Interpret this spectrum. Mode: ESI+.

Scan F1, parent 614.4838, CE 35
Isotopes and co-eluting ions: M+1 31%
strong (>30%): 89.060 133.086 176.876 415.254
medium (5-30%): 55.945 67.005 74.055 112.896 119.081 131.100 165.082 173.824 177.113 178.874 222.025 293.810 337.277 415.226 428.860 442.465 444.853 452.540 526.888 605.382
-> Best ion formula, uncertain: C31H68NO10+. Retention time: 1182 s.

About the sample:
Organism or sample type: Vibrio cholerae
Instrument: Thermo Fusion Orbitrap
Genotype: wild type
Material: bacterial cells
Strain: N16961 background
Method: hilic pos
Run details: sample source: Bacterial origin
Title: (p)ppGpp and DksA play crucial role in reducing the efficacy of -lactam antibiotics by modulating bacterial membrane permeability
